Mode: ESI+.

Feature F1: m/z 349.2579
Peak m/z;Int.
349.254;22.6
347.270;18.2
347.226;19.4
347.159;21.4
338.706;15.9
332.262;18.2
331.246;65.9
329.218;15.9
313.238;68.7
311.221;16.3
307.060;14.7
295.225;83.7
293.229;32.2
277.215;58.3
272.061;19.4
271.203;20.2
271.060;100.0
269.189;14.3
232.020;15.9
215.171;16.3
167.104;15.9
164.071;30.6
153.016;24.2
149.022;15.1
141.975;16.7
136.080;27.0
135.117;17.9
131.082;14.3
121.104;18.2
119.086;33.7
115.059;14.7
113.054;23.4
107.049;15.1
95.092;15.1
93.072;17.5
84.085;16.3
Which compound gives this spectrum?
Tentative composition C18H37O6+. Much of the strong signal is not assigned to this ion. Eluted at 208 s.

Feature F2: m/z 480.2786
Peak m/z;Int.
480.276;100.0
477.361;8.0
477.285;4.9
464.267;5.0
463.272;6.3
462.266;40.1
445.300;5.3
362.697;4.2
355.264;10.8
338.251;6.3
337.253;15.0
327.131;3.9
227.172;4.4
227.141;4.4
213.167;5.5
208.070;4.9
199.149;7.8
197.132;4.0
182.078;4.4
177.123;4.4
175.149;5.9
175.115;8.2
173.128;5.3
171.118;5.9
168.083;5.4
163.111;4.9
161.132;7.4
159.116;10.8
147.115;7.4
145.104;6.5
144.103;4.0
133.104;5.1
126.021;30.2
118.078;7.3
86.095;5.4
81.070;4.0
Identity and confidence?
Tentative composition C26H42NO5S+. Class: Steroids and steroid derivatives. Eluted at 219 s.
Peak assignments: 480.276 = precursor; 462.266 = C26H40NO4S+ (H2O lost); 355.264 = C24H35O2+ (C2H7NO3S lost); 338.251 = C20H36NOS+ (C6H6O4 lost); 337.253 = C24H33O+ (C2H9NO4S lost); 213.167 = C13H25S+; 197.132 = C15H17+; 175.115 = C9H19OS+; 168.083 = C9H14NS+; 163.111 = C11H15O+; 161.132 = C12H17+; 145.104 = C8H17S+; 133.104 = C7H17S+; 126.021 = C2H8NO3S+; 118.078 = C9H10+•; 86.095 = C5H12N+; 81.070 = C6H9+

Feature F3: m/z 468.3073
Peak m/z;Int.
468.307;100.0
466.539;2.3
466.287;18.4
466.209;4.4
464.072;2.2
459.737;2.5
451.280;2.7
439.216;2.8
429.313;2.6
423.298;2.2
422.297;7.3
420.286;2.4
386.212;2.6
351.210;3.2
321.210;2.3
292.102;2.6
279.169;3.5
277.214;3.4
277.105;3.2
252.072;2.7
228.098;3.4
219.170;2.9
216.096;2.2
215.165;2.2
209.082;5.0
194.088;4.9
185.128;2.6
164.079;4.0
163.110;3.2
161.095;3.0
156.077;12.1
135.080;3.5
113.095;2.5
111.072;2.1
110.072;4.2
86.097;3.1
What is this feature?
Tentative composition C22H47NO7P+. This scan alone may not settle the call. Eluted at 216 s.

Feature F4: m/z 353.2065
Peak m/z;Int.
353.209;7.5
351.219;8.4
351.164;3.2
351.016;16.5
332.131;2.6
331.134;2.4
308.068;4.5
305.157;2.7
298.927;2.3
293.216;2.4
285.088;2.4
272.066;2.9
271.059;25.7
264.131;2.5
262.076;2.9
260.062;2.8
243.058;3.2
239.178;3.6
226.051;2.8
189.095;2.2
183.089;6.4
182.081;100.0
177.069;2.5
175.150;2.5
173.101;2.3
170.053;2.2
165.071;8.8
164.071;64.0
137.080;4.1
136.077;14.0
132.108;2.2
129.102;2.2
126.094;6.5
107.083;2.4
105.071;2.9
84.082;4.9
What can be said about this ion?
Tentative composition C18H29N2O5+. This scan alone may not settle the call. Eluted at 208 s.
Peak assignments: 353.209 = precursor; 182.081 = C9H12NO3+ (C9H17NO2 lost); 164.071 = C9H10NO2+ (C9H19NO3 lost)

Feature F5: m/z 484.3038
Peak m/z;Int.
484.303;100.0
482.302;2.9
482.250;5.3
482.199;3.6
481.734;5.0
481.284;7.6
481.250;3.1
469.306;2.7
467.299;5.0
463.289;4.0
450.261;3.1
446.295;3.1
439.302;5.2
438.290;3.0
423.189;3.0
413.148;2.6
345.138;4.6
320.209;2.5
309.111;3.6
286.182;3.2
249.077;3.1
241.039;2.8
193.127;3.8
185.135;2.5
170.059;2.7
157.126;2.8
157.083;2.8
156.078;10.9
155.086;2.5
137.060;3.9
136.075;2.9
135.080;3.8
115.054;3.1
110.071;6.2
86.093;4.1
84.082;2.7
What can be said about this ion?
By mass alone: 137.060 C8H9O2+, 115.054 C9H7+, 110.071 C5H8N3+. Often a marker: 110.071 (histidine immonium); isomers are possible. No confident formula. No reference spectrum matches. Eluted at 207 s.

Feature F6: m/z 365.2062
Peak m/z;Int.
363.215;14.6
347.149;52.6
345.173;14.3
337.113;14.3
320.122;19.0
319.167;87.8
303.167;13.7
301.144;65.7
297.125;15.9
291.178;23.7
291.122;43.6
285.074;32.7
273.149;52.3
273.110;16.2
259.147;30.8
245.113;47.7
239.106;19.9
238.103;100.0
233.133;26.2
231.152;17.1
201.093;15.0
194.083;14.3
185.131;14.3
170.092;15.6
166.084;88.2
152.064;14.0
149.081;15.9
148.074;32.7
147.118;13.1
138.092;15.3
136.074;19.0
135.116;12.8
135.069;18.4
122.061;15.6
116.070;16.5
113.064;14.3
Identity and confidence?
Tentative composition C19H29N2O5+. This scan alone may not settle the call. Eluted at 217 s.

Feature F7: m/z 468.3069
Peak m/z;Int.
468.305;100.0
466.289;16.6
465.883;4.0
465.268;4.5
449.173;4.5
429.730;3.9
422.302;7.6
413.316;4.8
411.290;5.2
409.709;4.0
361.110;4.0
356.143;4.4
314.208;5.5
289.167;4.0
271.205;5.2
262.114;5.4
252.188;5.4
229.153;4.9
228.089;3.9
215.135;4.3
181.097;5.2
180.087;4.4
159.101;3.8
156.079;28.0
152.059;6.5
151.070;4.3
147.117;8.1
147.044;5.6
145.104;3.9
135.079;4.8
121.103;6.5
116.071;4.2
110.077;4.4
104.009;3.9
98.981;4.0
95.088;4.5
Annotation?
Mass differences fit CH2O2 to 422.302. By mass alone: 159.101 C8H15O3+, 147.117 C11H15+, 116.071 C5H10NO2+. No confident formula. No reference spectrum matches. Eluted at 218 s.

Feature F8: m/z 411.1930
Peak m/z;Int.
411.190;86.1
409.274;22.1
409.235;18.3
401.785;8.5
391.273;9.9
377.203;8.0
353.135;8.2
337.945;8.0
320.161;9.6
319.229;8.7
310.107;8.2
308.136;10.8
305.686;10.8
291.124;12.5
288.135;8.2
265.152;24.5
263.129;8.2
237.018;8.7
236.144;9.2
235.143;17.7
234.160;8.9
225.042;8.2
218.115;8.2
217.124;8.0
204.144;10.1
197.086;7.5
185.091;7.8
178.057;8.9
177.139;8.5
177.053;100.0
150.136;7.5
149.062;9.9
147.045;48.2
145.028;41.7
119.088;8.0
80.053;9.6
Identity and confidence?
C23H27N2O5+; most likely C23H26N2O5 as [M+H]+. No structure assigned. This scan alone may not settle the call. Eluted at 209 s.
Structure candidates for C23H26N2O5 [M+H]+, most likely first: COc1cc(C=CC(=O)NCCCCNC(=O)C=Cc2ccc(O)cc2)ccc1O, p=0.27; COc1ccc(C=CC(=O)NCCCCNC(=O)C=Cc2cccc(O)c2)cc1O, p=0.06; Coumaroyl feruloylputrescine, COc1cc(C=CC(=O)N(CCCCN)C(=O)C=Cc2ccc(O)cc2)ccc1O, p=0.03; other, p=0.64
Peak assignments: 411.190 = precursor; 310.107 = C18H16NO4+ (C5H11NO lost); 308.136 = C15H20N2O5+•; 291.124 = C19H17NO2+•; 236.144 = C17H18N+ (C6H9NO5 lost); 235.143 = C13H19N2O2+ (C10H8O3 lost); 185.091 = C8H13N2O3+; 177.139 = C11H17N2+; 177.053 = C10H9O3+; 147.045 = C9H7O2+; 145.028 = C9H5O2+

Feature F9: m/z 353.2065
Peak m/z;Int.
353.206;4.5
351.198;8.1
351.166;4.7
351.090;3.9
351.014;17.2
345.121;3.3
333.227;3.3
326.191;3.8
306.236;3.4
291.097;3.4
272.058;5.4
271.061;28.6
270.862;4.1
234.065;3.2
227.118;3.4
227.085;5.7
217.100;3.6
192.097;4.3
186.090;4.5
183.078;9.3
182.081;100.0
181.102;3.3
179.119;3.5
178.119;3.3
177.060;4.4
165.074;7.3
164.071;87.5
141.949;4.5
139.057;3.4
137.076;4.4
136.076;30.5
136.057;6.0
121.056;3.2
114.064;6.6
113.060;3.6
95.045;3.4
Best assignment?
C18H29N2O5+; most likely C18H28N2O5 as [M+H]+. No structure assigned. Eluted at 207 s.
Structure candidates for C18H28N2O5 [M+H]+, most likely first: CC(C)(C)OC(=O)NC(C=CC(=O)OC1CCC1)CC1CCNC1=O, p=0.20; other, p=0.80
Peak assignments: 353.206 = precursor; 182.081 = C9H12NO3+ (C9H17NO2 lost); 164.071 = C9H10NO2+ (C9H19NO3 lost); 136.076 = C8H10NO+

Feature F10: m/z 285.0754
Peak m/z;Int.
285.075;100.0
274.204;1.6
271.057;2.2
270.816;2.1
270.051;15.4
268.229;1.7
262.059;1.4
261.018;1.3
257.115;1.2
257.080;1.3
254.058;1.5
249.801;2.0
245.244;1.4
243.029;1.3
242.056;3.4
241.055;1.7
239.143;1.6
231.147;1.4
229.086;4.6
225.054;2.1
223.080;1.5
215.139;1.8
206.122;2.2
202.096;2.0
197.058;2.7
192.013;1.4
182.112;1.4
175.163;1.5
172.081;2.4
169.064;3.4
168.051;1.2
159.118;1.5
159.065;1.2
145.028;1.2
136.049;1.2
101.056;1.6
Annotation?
C16H13O5+; most likely C16H12O5 as [M+H]+. No structure assigned. Eluted at 209 s.
Peak assignments: 285.075 = precursor; 270.051 = C15H10O5+•; 257.080 = C15H13O4+ (CO lost); 243.029 = C13H7O5+ (C3H6 lost); 242.056 = C14H10O4+•; 229.086 = C14H13O3+ (C2O2 lost); 225.054 = C14H9O3+ (C2H4O2 lost); 169.064 = C12H9O+ (C4H4O4 lost); 145.028 = C9H5O2+ (C7H8O3 lost)

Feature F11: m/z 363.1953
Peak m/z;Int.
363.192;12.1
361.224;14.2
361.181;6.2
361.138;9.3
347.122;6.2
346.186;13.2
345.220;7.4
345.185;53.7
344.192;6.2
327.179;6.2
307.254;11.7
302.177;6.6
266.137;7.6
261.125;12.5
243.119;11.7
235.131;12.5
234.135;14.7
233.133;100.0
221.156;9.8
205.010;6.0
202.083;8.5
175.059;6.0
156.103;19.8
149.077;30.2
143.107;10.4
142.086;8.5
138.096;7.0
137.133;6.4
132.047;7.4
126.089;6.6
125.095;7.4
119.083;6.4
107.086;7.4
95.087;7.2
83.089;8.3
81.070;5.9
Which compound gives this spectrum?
Tentative composition C24H27O3+. Eluted at 214 s.
Peak assignments: 363.192 = precursor; 345.185 = C24H25O2+ (H2O lost); 233.133 = C18H17+ (C6H10O3 lost); 143.107 = C8H15O2+; 107.086 = C8H11+; 81.070 = C6H9+

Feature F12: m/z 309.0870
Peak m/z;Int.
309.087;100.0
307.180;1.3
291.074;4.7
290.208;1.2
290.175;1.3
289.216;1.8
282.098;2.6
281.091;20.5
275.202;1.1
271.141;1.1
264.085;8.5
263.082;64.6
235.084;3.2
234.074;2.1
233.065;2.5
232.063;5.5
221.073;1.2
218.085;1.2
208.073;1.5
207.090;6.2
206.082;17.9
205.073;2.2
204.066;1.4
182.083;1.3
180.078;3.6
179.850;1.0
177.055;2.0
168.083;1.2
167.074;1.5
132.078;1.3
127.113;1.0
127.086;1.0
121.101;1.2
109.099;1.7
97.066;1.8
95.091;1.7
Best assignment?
Tentatively Flazin, O=C(O)c1cc2c([nH]c3ccccc32)c(-c2ccc(CO)o2)n1 or a related isomer (C17H12N2O4, [M+H]+). Class: Harmala alkaloids. Eluted at 211 s.
Structure candidates for C17H12N2O4 [M+H]+, most likely first: Flazin, O=C(O)c1cc2c([nH]c3ccccc32)c(-c2ccc(CO)o2)n1, p=0.47; other, p=0.53
Peak assignments: 309.087 = precursor; 281.091 = C16H13N2O3+ (CO lost); 263.082 = C16H11N2O2+ (CH2O2 lost)

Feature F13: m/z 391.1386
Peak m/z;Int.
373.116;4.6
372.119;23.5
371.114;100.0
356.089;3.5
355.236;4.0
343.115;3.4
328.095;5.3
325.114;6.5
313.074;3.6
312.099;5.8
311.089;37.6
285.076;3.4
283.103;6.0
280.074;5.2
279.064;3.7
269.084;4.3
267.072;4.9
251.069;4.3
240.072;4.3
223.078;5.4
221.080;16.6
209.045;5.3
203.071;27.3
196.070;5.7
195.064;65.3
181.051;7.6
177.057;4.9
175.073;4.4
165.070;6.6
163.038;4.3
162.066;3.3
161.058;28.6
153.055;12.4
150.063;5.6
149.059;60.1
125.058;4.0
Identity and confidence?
C20H23O8+; most likely C20H22O8 as [M+H]+. No structure assigned. Eluted at 211 s.

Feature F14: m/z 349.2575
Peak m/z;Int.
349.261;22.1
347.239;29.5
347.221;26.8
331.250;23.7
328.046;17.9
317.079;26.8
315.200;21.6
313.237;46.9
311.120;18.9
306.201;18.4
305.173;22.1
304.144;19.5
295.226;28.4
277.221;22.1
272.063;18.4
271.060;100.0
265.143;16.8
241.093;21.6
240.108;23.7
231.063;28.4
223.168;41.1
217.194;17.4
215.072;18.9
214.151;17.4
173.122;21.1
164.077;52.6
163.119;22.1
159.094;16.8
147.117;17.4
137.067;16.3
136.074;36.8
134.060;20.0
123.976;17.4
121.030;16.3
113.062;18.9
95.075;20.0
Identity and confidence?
Ion formula C18H37O6+; adduct and structure open. This scan alone may not settle the call. Much of the strong signal is not assigned to this ion. Eluted at 209 s.

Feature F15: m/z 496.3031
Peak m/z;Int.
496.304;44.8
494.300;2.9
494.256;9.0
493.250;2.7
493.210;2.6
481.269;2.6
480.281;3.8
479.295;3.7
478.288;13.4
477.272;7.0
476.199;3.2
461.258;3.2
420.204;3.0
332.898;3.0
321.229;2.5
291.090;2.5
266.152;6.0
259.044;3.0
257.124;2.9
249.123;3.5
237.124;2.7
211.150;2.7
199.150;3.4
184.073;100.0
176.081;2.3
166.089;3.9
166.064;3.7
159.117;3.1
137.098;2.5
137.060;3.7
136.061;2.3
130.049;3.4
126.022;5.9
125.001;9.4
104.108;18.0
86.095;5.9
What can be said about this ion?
Tentatively the lipid PC 15:0 (C23H46NO8P, [M+H]+). Eluted at 210 s.
Peak assignments: 496.304 = precursor; 266.152 = C11H25NO4P+; 184.073 = C5H15NO4P+; 104.108 = C5H14NO+; 86.095 = C5H12N+

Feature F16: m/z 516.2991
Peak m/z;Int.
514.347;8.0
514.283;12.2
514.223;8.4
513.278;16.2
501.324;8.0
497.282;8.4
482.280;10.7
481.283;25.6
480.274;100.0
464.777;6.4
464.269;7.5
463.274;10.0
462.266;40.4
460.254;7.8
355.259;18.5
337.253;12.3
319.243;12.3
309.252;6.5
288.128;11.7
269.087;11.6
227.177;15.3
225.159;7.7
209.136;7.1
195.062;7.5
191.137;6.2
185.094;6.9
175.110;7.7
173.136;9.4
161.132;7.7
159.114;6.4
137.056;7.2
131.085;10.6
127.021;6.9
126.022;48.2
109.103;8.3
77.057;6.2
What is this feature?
Ion formula C26H46NO7S+; adduct and structure open. Eluted at 217 s.

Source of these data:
Source: Mus musculus
Acquired on: maXis
This injection: treatment: poly I:C, Streptococcus; material: feces
Data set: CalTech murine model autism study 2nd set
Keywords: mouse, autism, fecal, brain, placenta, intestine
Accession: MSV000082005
